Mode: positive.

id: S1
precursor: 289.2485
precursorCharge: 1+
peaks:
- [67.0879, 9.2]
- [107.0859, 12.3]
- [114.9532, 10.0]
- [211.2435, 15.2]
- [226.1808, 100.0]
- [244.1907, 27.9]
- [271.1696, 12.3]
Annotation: Neutral losses: C2H7N to 244.1907. Formula candidates: C15H33N2O3+ (score 0.74, explains 58%). Top candidate: [M+H]+ of C15H32N2O3. If C15H33N2O3+: fragments: 244.1907 C13H26NO3+, 226.1808 C13H24NO2+, 107.0859 C8H11+. RT = 13.8 min Collision energy 30.

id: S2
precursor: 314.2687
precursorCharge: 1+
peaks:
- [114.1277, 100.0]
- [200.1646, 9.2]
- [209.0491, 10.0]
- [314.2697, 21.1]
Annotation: Tentative composition C18H36NO3+. RT = 13.8 min Collision energy 30.
Peaks:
114.1277 = C7H16N+
200.1646 = C11H22NO2+
314.2697 = C18H36NO3+ (precursor)

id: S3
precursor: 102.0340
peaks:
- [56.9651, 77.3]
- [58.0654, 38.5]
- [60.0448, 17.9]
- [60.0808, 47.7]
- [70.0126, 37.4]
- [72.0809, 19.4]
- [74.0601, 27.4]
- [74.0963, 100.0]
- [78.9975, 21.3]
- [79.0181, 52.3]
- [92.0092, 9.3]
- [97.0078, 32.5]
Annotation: Unknown. The spectrum may be mixed. RT = 13.8 min Collision energy 30.

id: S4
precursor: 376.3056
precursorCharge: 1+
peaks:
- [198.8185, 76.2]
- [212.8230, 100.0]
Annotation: Tentative composition C20H42NO5+. A better scan would help confirm this. RT = 13.9 min Collision energy 30.

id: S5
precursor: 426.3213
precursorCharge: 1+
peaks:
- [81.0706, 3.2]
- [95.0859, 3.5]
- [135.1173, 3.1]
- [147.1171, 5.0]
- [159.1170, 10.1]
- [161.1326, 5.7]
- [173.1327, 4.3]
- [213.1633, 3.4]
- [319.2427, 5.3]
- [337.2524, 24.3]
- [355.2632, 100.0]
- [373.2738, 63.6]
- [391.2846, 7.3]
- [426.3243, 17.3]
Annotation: [M+NH4]+ of C24H40O5, probably Muricholic acid, CC(CCC(=O)O)C1CCC2C3C(O)C(O)C4CC(O)CCC4(C)C3CCC12C. Class: Steroids and steroid derivatives. RT = 13.9 min Collision energy 30.
Peaks:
147.1171 = C11H15+
159.1170 = C12H15+
161.1326 = C12H17+
173.1327 = C13H17+
337.2524 = C24H33O+ (H11NO4 lost)
355.2632 = C24H35O2+ (H9NO3 lost)
373.2738 = C24H37O3+ (2 H2O + NH3 lost)
391.2846 = C24H39O4+ (H2O + NH3 lost)
426.3243 = C24H44NO5+ (precursor)
Ranked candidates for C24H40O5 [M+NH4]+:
Muricholic acid, CC(CCC(=O)O)C1CCC2C3C(O)C(O)C4CC(O)CCC4(C)C3CCC12C (0.72)
CC(CCC(=O)O)C1CCC2C3C(O)CC4CC(O)CCC4(C)C3C(O)CC12C (0.05)
not listed (0.23)

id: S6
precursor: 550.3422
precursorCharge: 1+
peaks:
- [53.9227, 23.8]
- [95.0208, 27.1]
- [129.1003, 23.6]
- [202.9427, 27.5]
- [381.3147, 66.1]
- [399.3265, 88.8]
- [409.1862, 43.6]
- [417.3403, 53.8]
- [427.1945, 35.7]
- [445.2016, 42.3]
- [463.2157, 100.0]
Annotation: Tentative composition C27H52NO8S+. A better scan would help confirm this. The spectrum may be mixed. RT = 13.9 min Collision energy 30.

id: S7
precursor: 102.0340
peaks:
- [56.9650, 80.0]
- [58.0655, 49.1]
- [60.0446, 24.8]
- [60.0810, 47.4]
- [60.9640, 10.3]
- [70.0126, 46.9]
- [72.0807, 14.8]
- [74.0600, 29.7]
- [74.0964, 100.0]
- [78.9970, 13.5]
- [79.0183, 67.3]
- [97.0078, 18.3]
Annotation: Not annotated. The spectrum may be mixed. RT = 13.9 min Collision energy 30.

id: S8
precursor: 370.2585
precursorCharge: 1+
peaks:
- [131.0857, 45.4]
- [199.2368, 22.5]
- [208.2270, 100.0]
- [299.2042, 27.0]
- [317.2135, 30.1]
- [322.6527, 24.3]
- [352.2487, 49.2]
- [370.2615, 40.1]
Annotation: Tentative composition C20H36NO5+. RT = 14.0 min Collision energy 30.

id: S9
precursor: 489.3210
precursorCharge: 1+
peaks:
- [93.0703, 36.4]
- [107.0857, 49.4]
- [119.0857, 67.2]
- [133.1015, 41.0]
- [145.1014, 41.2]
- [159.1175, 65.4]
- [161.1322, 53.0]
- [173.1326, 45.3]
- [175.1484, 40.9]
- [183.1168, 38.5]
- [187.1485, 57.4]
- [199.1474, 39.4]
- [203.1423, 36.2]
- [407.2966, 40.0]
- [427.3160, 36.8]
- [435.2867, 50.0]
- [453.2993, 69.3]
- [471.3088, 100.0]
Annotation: Ion formula C29H45O6+; adduct and structure open. RT = 14.0 min Collision energy 30.
Peaks:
93.0703 = C7H9+
107.0857 = C8H11+
119.0857 = C9H11+
133.1015 = C10H13+
145.1014 = C11H13+
159.1175 = C12H15+
161.1322 = C12H17+
173.1326 = C13H17+
175.1484 = C13H19+
183.1168 = C14H15+
187.1485 = C14H19+
199.1474 = C15H19+
453.2993 = C29H41O4+ (2 H2O lost)
Ranked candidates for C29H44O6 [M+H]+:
CC1(C)CCC2(C(=O)O)CCC3=C(CCC4C3(C)CCC3C4(C)CC(O)C(O)C3(C)C(=O)O)C2C1 (0.13)
not listed (0.87)

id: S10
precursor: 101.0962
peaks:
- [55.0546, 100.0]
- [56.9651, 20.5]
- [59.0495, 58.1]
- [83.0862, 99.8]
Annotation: C6H13O+; most likely C6H12O as [M+H]+. No structure assigned. RT = 14.0 min Collision energy 30.
Peaks:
55.0546 = C4H7+ (C2H6O lost)
59.0495 = C3H7O+ (C3H6 lost)
83.0862 = C6H11+ (H2O lost)

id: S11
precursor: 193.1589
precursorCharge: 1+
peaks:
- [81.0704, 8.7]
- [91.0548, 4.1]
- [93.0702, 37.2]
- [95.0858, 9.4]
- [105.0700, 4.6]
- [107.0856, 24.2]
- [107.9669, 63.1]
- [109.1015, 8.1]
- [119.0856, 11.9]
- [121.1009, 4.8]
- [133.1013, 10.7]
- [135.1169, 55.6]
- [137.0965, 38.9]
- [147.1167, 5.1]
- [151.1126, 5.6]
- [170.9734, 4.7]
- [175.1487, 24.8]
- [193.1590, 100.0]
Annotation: Ion formula C13H21O+; adduct and structure open. RT = 14.0 min Collision energy 30.
Peaks:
81.0704 = C6H9+
91.0548 = C7H7+
93.0702 = C7H9+
95.0858 = C7H11+ (C6H10O lost)
105.0700 = C8H9+ (C5H12O lost)
107.0856 = C8H11+ (C5H10O lost)
109.1015 = C8H13+ (C5H8O lost)
119.0856 = C9H11+ (C4H10O lost)
121.1009 = C9H13+ (C4H8O lost)
133.1013 = C10H13+ (C3H8O lost)
135.1169 = C10H15+ (C3H6O lost)
137.0965 = C9H13O+ (C4H8 lost)
147.1167 = C11H15+ (C2H6O lost)
151.1126 = C10H15O+ (C3H6 lost)
175.1487 = C13H19+ (H2O lost)
Ranked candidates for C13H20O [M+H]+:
Ionone, CC(=O)C=CC1C(C)=CCCC1(C)C (0.30)
pseudoionone, CC(=O)C=CC=C(C)CCC=C(C)C (0.06)
Cycloionone, CC1=CC=C2C(C)(C)CCCC2(C)O1 (0.03)
not listed (0.61)

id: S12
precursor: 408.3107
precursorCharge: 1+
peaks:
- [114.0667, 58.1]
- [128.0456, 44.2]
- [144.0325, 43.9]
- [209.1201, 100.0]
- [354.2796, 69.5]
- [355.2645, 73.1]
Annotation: Tentative composition C24H42NO4+. RT = 14.1 min Collision energy 30.
Peaks:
209.1201 = C15H15N+•
354.2796 = C24H36NO+ (3 H2O lost)
355.2645 = C24H35O2+ (2 H2O + NH3 lost)
Ranked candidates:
CC(CCC(N)=O)C1CCC2C3C(O)CC4CC(O)CCC4(C)C3CC(O)C12C as [M+H]+ (0.20)
7alpha-hydroxy-3-oxo-5beta-cholan-24-oate, CC(CCC(=O)O)C1CCC2C3C(O)CC4CC(=O)CCC4(C)C3CCC12C as [M+NH4]+ (0.08)
CC(CCC(=O)O)C1CCC2C3C(O)CC4CC(N)CCC4(C)C3CC(O)C12C as [M+H]+ (0.08)
12alpha-hydroxy-3-oxo-5beta-cholan-24-oate, CC(CCC(=O)O)C1CCC2C3CCC4CC(=O)CCC4(C)C3CC(O)C12C as [M+NH4]+ (0.05)
not listed (0.59)

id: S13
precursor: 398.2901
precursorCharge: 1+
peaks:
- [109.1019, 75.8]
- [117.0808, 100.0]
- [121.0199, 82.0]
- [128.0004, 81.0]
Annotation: Ion formula C22H40NO5+; adduct and structure open. A better scan would help confirm this. Some main peaks are unassigned, so the spectrum may be mixed. RT = 14.1 min Collision energy 30.

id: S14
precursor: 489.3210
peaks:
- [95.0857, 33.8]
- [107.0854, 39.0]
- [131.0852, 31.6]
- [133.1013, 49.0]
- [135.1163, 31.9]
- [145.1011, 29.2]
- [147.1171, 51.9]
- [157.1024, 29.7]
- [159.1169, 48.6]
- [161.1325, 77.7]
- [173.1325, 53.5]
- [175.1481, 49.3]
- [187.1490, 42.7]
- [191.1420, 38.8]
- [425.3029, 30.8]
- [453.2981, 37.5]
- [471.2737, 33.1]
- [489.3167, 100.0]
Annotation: Small ions: 173.1325 C13H17+, 161.1325 C12H17+, 159.1169 C12H15+, 147.1171 C11H15+, 145.1011 C11H13+, 133.1013 C10H13+, 131.0852 C10H11+, 107.0854 C8H11+, 95.0857 C7H11+. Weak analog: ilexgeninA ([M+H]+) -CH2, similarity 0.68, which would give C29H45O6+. RT = 14.1 min Collision energy 30.

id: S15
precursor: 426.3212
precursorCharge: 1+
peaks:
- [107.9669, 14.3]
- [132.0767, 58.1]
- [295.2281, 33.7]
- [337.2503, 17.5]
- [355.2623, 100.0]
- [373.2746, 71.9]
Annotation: Ion formula C24H44NO5+; adduct and structure open. RT = 14.1 min Collision energy 30.

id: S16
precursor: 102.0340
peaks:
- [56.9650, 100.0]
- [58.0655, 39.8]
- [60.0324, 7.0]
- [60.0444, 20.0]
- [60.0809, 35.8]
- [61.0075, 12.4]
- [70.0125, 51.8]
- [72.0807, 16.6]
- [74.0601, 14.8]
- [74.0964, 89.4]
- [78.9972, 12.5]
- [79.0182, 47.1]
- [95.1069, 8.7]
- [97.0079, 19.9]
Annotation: Unknown. The spectrum may be mixed. RT = 14.1 min Collision energy 30.

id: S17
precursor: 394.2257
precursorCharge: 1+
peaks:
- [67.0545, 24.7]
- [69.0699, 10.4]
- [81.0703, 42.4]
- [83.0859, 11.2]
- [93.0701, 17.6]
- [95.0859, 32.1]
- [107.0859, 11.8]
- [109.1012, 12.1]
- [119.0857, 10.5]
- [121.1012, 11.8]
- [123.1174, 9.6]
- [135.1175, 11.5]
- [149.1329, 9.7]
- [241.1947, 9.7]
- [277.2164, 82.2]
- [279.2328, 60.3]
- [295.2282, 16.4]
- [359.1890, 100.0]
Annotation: C18H36NO6S+; most likely C18H32O6S as [M+NH4]+. No structure assigned. RT = 14.1 min Collision energy 30.
Peaks:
67.0545 = C5H7+
69.0699 = C5H9+
81.0703 = C6H9+
83.0859 = C6H11+
93.0701 = C7H9+
95.0859 = C7H11+
107.0859 = C8H11+
109.1012 = C8H13+
119.0857 = C9H11+
121.1012 = C9H13+
123.1174 = C9H15+
135.1175 = C10H15+
149.1329 = C11H17+
359.1890 = C18H31O5S+ (H2O + NH3 lost)

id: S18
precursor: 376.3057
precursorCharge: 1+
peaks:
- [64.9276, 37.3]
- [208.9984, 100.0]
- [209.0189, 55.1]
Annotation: Tentative composition C20H42NO5+. A better scan would help confirm this. Some main peaks are unassigned, so the spectrum may be mixed. RT = 14.1 min Collision energy 30.

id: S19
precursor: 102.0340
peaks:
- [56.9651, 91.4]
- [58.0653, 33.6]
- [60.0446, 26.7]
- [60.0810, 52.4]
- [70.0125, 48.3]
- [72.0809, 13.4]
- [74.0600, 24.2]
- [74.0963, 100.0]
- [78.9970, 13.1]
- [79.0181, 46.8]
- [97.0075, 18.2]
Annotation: No confident match or formula. The spectrum may be mixed. RT = 14.2 min Collision energy 30.

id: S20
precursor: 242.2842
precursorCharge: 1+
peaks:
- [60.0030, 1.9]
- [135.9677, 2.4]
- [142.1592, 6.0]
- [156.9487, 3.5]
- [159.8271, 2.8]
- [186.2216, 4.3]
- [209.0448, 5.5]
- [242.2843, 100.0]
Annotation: [M]+ of C16H36N; best candidate, uncertain: Tetrabutylammonium, CCCC[N+](CCCC)(CCCC)CCCC. RT = 14.2 min Collision energy 30.

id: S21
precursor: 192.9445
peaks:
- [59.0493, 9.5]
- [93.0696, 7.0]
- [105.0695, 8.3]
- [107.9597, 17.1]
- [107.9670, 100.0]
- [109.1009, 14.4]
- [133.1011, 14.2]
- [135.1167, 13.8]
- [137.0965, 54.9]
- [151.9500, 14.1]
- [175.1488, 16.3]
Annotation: Not annotated. RT = 14.2 min Collision energy 30.

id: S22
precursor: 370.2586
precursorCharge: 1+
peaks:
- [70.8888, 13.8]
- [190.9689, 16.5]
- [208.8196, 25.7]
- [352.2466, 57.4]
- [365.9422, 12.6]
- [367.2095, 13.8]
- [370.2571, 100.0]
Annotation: Tentative composition C20H36NO5+. A better scan would help confirm this. RT = 14.2 min Collision energy 30.

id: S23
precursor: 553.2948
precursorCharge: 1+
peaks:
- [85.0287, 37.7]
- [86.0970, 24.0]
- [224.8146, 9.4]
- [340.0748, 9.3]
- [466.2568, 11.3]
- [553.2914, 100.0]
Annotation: Small ions: 86.0970 C5H12N+, 85.0287 C4H5O2+. Commonly read as 86.0970 (leucine or isoleucine immonium), though other structures fit. RT = 14.3 min Collision energy 30.

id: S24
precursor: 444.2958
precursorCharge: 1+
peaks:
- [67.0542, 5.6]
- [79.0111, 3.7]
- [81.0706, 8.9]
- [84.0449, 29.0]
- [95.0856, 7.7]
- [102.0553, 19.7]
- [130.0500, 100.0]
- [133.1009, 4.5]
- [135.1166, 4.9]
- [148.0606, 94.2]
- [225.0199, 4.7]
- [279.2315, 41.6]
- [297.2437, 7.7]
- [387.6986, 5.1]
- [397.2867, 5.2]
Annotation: [M+H]+ of C23H41NO7; a weak lead is 2-(17-carboxyheptadecanoylamino)pentanedioic acid, O=C(O)CCCCCCCCCCCCCCCCC(=O)NC(CCC(=O)O)C(=O)O or something close to it. Class: Carboxylic acids and derivatives. RT = 14.3 min Collision energy 30.
Peaks:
67.0542 = C5H7+
81.0706 = C6H9+
84.0449 = C4H6NO+
95.0856 = C7H11+
102.0553 = C4H8NO2+
130.0500 = C5H8NO3+
133.1009 = C10H13+
135.1166 = C10H15+
148.0606 = C5H10NO4+
279.2315 = C18H31O2+
297.2437 = C18H33O3+
Ranked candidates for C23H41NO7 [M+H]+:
2-(17-carboxyheptadecanoylamino)pentanedioic acid, O=C(O)CCCCCCCCCCCCCCCCC(=O)NC(CCC(=O)O)C(=O)O (0.17)
O=C(O)CCC(NC(=O)CCCCCCCC1OC1CCCCCCCCO)C(=O)O (in silico) (0.05)
CCCCCCC(O)CC1OC1CCCCCCCC(=O)NC(CCC(=O)O)C(=O)O (in silico) (0.04)
not listed (0.74)

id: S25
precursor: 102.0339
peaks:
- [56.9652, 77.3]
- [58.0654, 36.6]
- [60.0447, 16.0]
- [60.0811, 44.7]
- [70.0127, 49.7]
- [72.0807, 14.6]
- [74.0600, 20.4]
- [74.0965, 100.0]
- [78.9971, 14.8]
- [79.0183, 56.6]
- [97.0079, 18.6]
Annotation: No confident match or formula. The spectrum may be mixed. RT = 14.3 min Collision energy 30.

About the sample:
Acquired on: Thermo Q Exactive Orbitrap
Preparation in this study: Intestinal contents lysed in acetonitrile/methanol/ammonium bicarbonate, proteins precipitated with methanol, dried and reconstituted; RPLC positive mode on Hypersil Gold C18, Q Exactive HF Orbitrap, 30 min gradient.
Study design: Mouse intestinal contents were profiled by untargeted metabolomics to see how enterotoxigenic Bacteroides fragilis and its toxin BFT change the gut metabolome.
Run type: pooled QC
Sample: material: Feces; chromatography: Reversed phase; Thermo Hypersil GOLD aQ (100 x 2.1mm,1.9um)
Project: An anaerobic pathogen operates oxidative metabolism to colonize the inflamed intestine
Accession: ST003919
